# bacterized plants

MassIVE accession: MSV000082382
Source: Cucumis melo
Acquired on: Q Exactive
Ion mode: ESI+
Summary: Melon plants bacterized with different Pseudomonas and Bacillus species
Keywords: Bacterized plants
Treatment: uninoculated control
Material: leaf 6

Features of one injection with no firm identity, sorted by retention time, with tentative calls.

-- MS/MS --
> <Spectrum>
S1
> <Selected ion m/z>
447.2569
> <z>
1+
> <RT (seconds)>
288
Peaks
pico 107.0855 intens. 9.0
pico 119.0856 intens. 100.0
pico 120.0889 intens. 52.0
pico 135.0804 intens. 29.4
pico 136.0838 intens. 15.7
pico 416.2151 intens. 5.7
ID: Best ion formula, uncertain: C25H36NO6+. The selected precursor is its M+1 isotope peak.

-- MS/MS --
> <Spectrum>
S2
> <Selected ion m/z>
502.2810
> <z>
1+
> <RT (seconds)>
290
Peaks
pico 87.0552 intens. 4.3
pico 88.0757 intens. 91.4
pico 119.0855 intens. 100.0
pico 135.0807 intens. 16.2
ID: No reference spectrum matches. Formula candidates: C28H40NO7+, score 0.48. By mass alone: 135.0807 C9H11O+, 119.0855 C9H11+, 88.0757 C4H10NO+.

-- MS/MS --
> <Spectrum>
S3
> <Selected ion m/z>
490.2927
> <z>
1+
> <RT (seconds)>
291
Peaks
pico 76.0759 intens. 8.2 [C3H10NO+]
pico 79.0543 intens. 4.1 [C6H7+]
pico 81.0700 intens. 13.2 [C6H9+]
pico 93.0700 intens. 4.3 [C7H9+]
pico 95.0856 intens. 17.1 [C7H11+]
pico 107.0854 intens. 4.5 [C8H11+]
pico 119.0858 intens. 4.9 [C9H11+]
pico 335.2580 intens. 100.0 [C21H35O3+]
ID: Best ion formula, uncertain: C24H45NO7P+. Class: Glycerophospholipids.

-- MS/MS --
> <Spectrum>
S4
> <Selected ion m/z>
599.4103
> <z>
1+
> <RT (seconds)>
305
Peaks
pico 93.0699 intens. 26.3 [C7H9+]
pico 107.0856 intens. 30.7 [C8H11+]
pico 119.0856 intens. 35.2 [C9H11+]
pico 121.1012 intens. 41.7 [C9H13+]
pico 133.1013 intens. 25.8 [C10H13+]
pico 145.1011 intens. 36.1 [C11H13+]
pico 157.1016 intens. 32.2 [C12H13+]
pico 165.0911 intens. 40.9 [C10H13O2+]
pico 171.1167 intens. 29.9 [C13H15+]
pico 203.1430 intens. 25.8 [C14H19O+]
pico 221.1541 intens. 59.8 [C14H21O2+]
pico 233.1536 intens. 53.9 [C15H21O2+]
pico 507.3468 intens. 76.1 [C33H47O4+]
pico 599.4099 intens. 100.0 [C40H55O4+ precursor]
ID: Best ion formula, uncertain: C40H55O4+.

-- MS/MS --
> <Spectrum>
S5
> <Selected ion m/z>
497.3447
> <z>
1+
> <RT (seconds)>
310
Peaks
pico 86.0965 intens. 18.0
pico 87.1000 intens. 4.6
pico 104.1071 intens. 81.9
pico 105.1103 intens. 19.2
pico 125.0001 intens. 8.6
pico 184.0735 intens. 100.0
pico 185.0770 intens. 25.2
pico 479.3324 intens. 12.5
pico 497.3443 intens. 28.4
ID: Composition C24H51NO7P+; not identified further. Class: Glycerophospholipids. The selected precursor is its M+1 isotope peak.

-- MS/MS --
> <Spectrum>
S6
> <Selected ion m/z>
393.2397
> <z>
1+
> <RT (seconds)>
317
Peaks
pico 81.0701 intens. 14.2 [C6H9+]
pico 83.0857 intens. 11.5 [C6H11+]
pico 85.1013 intens. 9.1 [C6H13+]
pico 95.0856 intens. 22.5 [C7H11+]
pico 97.1013 intens. 4.8 [C7H13+]
pico 98.9843 intens. 31.6 [H4O4P+]
pico 109.1010 intens. 13.3 [C8H13+]
pico 123.1167 intens. 4.5 [C9H15+]
pico 155.0104 intens. 100.0 [C3H8O5P+]
pico 239.2370 intens. 6.0 [C16H31O+]
ID: Composition C19H38O6P+; not identified further. Class: Glycerophospholipids.

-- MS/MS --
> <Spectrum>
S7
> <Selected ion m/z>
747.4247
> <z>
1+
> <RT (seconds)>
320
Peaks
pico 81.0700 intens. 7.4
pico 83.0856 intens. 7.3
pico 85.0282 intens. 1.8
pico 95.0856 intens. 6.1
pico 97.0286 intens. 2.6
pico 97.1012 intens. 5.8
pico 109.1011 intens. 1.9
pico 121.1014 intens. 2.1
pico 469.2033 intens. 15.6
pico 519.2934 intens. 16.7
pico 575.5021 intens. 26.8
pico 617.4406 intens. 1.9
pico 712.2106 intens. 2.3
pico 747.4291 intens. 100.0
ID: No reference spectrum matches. Formula: undetermined. By mass alone: 121.1014 C9H13+, 109.1011 C8H13+, 97.1012 C7H13+, 97.0286 C5H5O2+, 95.0856 C7H11+, 85.0282 C4H5O2+, 83.0856 C6H11+, 81.0700 C6H9+.

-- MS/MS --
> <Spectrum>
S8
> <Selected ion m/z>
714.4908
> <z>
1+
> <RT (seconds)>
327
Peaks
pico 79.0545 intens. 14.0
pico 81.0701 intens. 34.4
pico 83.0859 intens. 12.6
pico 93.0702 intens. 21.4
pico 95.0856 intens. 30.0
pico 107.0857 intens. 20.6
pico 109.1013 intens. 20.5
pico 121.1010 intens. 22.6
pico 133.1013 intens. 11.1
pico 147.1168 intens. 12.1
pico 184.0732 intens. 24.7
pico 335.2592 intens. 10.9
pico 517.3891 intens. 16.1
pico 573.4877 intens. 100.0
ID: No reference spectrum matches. Formula candidates: C37H68N3O10+, score 0.49. By mass alone: 147.1168 C11H15+, 133.1013 C10H13+, 121.1010 C9H13+, 109.1013 C8H13+, 107.0857 C8H11+, 95.0856 C7H11+, 93.0702 C7H9+, 83.0859 C6H11+, 81.0701 C6H9+, 79.0545 C6H7+.

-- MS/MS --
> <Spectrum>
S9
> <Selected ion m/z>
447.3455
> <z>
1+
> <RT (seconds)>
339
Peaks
pico 81.0700 intens. 58.8 [C6H9+]
pico 83.0857 intens. 53.1 [C6H11+]
pico 95.0856 intens. 71.5 [C7H11+]
pico 97.1013 intens. 35.4 [C7H13+]
pico 107.0855 intens. 18.0 [C8H11+]
pico 109.1014 intens. 43.9 [C8H13+]
pico 111.1168 intens. 17.0 [C8H15+]
pico 121.1012 intens. 26.3 [C9H13+]
pico 123.1170 intens. 24.2 [C9H15+]
pico 127.0391 intens. 100.0 [C6H7O3+]
pico 135.1167 intens. 16.8 [C10H15+]
pico 137.0598 intens. 51.4 [C8H9O2+]
pico 411.3661 intens. 31.2
pico 447.3487 intens. 24.7 [C28H47O4+ precursor]
ID: Ion C28H47O4+, likely [M+H]+ of C28H46O4; structure open.
Chance of each structure for C28H46O4 [M+H]+: 15% CCCCCCCCC=CCCCCCCCCCCCC(=O)Cc1cc(O)cc(=O)o1 (in silico); 85% something else

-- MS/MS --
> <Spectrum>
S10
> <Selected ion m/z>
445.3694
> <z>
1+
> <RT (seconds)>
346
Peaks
pico 81.0701 intens. 29.9 [C6H9+]
pico 83.0857 intens. 7.9 [C6H11+]
pico 95.0856 intens. 28.1 [C7H11+]
pico 97.1010 intens. 6.9 [C7H13+]
pico 109.1011 intens. 20.4 [C8H13+]
pico 123.1167 intens. 7.4 [C9H15+]
pico 149.0957 intens. 7.5 [C10H13O+]
pico 151.0753 intens. 19.7 [C9H11O2+]
pico 165.0912 intens. 89.4 [C10H13O2+]
pico 167.0702 intens. 100.0 [C9H11O3+]
pico 189.0908 intens. 26.5 [C12H13O2+]
pico 203.1066 intens. 9.3 [C13H15O2+]
pico 205.1225 intens. 6.6 [C13H17O2+]
pico 427.3201 intens. 23.1
ID: Best ion formula, uncertain: C29H49O3+. Class: Prenol lipids. This scan alone may not settle the call.
Chance of each structure for C29H48O3 [M+H]+: 8% Cc1c(C)c2c(c(C)c1O)CC(=O)C(C)(CCCC(C)CCCC(C)CCCC(C)C)O2; 6% Cc1c(C)c2c(c(C)c1O)CCC(C)(CCCC(C)CCCC(C)CCCC1(C)CO1)O2 (in silico); 3% Cc1c(C)c2c(c(C)c1O)CCC(C)(CCCC(C)CCCC(C)CCC1OC1(C)C)O2 (in silico); 83% something else

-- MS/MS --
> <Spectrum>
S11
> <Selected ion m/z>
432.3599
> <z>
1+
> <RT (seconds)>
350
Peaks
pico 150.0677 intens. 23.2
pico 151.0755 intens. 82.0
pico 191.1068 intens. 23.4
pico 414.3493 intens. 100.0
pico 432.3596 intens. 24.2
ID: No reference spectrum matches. Formula candidates: C26H46N3O2+, score 0.64. If right, neutral C26H45N3O2, [M+H]+. Assuming C26H46N3O2+: peaks explained: 414.3493 C26H44N3O+, 191.1068 C12H15O2+, 151.0755 C9H11O2+. Precursor loses H2O to 414.3493.

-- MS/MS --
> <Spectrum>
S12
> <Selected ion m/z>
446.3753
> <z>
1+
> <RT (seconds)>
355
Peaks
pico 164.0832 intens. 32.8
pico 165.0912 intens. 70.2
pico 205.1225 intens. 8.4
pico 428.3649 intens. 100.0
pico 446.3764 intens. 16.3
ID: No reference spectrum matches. Formula candidates: C27H48N3O2+, score 0.77. If right, neutral C27H47N3O2, [M+H]+. Assuming C27H48N3O2+: fragments: 428.3649 C27H46N3O+, 205.1225 C13H17O2+, 165.0912 C10H13O2+. Precursor loses H2O to 428.3649.

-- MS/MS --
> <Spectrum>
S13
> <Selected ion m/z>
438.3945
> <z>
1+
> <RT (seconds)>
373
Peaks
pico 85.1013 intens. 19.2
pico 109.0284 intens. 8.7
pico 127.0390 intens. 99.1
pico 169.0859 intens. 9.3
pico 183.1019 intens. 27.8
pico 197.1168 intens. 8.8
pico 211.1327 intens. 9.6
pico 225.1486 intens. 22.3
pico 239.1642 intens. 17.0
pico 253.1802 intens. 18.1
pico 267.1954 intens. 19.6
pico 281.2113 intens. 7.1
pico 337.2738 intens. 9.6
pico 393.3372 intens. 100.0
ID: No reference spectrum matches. Formula: undetermined. Precursor loses C2H7N to 393.3372. By mass alone: 127.0390 C6H7O3+, 109.0284 C6H5O2+, 85.1013 C6H13+.

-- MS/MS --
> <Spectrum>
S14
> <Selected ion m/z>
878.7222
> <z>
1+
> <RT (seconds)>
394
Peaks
pico 167.0704 intens. 68.0 [C9H11O3+]
pico 207.1021 intens. 10.2 [C12H15O3+]
pico 221.0895 intens. 6.0
pico 245.3053 intens. 6.3
pico 407.8472 intens. 6.7
pico 431.3522 intens. 100.0 [C28H47O3+]
pico 504.3264 intens. 6.7
ID: Best ion formula, uncertain: C56H96NO6+. This ion alone may not settle the call.

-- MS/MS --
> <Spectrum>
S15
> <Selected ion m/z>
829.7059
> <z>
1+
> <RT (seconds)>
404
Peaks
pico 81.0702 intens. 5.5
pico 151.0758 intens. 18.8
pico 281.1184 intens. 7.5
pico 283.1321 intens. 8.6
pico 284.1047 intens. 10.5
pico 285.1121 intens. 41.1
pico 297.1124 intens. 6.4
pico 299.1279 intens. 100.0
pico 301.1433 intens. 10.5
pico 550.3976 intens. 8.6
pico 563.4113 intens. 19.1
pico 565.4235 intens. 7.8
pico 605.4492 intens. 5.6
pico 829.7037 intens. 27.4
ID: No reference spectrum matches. Formula: undetermined. By mass alone: 151.0758 C9H11O2+, 81.0702 C6H9+.

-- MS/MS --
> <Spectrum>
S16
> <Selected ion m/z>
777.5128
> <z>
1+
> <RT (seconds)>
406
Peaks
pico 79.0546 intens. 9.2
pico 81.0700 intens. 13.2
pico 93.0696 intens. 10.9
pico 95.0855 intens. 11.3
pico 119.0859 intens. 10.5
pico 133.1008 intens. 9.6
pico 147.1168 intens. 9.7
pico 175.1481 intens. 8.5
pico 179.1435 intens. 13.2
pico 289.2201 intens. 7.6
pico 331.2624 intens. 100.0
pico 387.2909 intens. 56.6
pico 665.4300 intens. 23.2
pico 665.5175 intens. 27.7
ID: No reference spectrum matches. Formula: undetermined. By mass alone: 147.1168 C11H15+, 133.1008 C10H13+, 119.0859 C9H11+, 95.0855 C7H11+, 93.0696 C7H9+, 81.0700 C6H9+, 79.0546 C6H7+.

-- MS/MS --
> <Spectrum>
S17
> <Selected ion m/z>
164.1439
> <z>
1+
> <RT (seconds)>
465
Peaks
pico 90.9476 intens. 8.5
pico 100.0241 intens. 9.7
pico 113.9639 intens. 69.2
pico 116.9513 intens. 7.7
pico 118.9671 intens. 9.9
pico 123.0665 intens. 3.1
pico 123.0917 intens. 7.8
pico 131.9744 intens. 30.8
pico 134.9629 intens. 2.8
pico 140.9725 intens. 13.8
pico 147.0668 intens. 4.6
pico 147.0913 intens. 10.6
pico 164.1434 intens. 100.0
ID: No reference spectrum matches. Formula: undetermined.
